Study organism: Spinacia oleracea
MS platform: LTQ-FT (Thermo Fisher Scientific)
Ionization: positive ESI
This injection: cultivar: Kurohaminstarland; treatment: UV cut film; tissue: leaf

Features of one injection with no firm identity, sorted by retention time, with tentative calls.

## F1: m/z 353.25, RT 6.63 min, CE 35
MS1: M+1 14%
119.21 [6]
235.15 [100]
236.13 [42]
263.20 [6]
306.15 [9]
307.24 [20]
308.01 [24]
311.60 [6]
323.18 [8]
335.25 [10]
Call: Best ion formula, uncertain: C24H33O2+. The call may need more than this one scan. Estimated probability 0.62.

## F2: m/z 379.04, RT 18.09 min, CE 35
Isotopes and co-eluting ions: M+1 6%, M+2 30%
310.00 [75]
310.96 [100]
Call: Likely inorganic or metal-containing ion. This scan alone may not settle the call. Estimated probability 0.78.

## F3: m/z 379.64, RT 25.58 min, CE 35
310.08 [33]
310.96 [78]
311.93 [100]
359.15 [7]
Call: Likely multiply charged ion. Another ion of the same compound would help confirm this. Estimated probability 0.90. The spectrum may be mixed.

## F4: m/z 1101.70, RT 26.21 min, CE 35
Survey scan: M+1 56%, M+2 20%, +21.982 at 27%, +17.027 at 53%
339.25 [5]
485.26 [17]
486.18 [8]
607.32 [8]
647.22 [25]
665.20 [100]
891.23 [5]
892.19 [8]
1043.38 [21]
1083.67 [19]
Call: Tentatively Aureobasidin A, CCC(C)C1NC(=O)C2CCCN2C(=O)C(Cc2ccccc2)N(C)C(=O)C(Cc2ccccc2)NC(=O)C(C(C)C)N(C)C(=O)C(C(C)CC)OC(=O)C(C(C)(C)O)N(C)C(=O)C(CC(C)C)NC(=O)C(C(C)C)N(C)C1=O or a related isomer (C60H92N8O11, [M+H]+). This scan alone may not settle the call. Estimated probability 0.52.
Structure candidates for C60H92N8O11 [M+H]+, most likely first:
  Aureobasidin A, CCC(C)C1NC(=O)C2CCCN2C(=O)C(Cc2ccccc2)N(C)C(=O)C(Cc2ccccc2)NC(=O)C(C(C)C)N(C)C(=O)C(C(C)CC)OC(=O)C(C(C)(C)O)N(C)C(=O)C(CC(C)C)NC(=O)C(C(C)C)N(C)C1=O, p=0.52
  CCC(C)C1OC(=O)C(C(C)(C)O)N(C)C(=O)C(CC(C)C)NC(=O)C(C(C)C)N(C)C(=O)C(CC(C)C)NC(=O)C2CCCN2C(=O)C(Cc2ccccc2)N(C)C(=O)C(Cc2ccccc2)NC(=O)C(C(C)C)N(C)C1=O, p=0.08
  CCC(C)C1NC(=O)C2CCCN2C(=O)C(Cc2ccccc2)N(C)C(=O)C(Cc2ccccc2)NC(=O)C(C(C)C)N(C)C(=O)C(C(C)CC)OC(=O)C(C(O)CC)N(C)C(=O)C(CC(C)C)NC(=O)C(C(C)C)N(C)C1=O, p=0.04
  something else, p=0.36

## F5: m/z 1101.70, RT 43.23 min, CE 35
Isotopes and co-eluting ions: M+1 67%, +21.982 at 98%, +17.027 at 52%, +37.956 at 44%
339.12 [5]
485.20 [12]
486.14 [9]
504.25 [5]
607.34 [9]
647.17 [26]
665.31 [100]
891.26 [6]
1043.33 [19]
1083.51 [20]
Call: Tentatively Aureobasidin A, CCC(C)C1NC(=O)C2CCCN2C(=O)C(Cc2ccccc2)N(C)C(=O)C(Cc2ccccc2)NC(=O)C(C(C)C)N(C)C(=O)C(C(C)CC)OC(=O)C(C(C)(C)O)N(C)C(=O)C(CC(C)C)NC(=O)C(C(C)C)N(C)C1=O or a related isomer (C60H92N8O11, [M+H]+). This scan alone may not settle the call. Estimated probability 0.52.
Structure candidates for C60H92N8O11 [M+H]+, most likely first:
  Aureobasidin A, CCC(C)C1NC(=O)C2CCCN2C(=O)C(Cc2ccccc2)N(C)C(=O)C(Cc2ccccc2)NC(=O)C(C(C)C)N(C)C(=O)C(C(C)CC)OC(=O)C(C(C)(C)O)N(C)C(=O)C(CC(C)C)NC(=O)C(C(C)C)N(C)C1=O, p=0.52
  something else, p=0.48

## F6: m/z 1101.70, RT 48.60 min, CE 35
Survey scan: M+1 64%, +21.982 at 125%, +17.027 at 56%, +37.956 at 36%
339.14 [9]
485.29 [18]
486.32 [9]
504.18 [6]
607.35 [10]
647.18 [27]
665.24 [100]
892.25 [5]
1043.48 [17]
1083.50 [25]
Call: Tentatively Aureobasidin A, CCC(C)C1NC(=O)C2CCCN2C(=O)C(Cc2ccccc2)N(C)C(=O)C(Cc2ccccc2)NC(=O)C(C(C)C)N(C)C(=O)C(C(C)CC)OC(=O)C(C(C)(C)O)N(C)C(=O)C(CC(C)C)NC(=O)C(C(C)C)N(C)C1=O or a related isomer (C60H92N8O11, [M+H]+). This scan alone may not settle the call. Estimated probability 0.52.
Structure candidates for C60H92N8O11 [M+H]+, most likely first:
  Aureobasidin A, CCC(C)C1NC(=O)C2CCCN2C(=O)C(Cc2ccccc2)N(C)C(=O)C(Cc2ccccc2)NC(=O)C(C(C)C)N(C)C(=O)C(C(C)CC)OC(=O)C(C(C)(C)O)N(C)C(=O)C(CC(C)C)NC(=O)C(C(C)C)N(C)C1=O, p=0.52
  CCC(C)C1OC(=O)C(C(C)(C)O)N(C)C(=O)C(CC(C)C)NC(=O)C(C(C)C)N(C)C(=O)C(CC(C)C)NC(=O)C2CCCN2C(=O)C(Cc2ccccc2)N(C)C(=O)C(Cc2ccccc2)NC(=O)C(C(C)C)N(C)C1=O, p=0.03
  something else, p=0.45

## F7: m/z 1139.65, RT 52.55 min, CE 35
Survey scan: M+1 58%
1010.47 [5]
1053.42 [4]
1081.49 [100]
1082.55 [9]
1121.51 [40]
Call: Best ion formula, uncertain: C60H92KN8O11+. Another ion of the same compound would help confirm this.
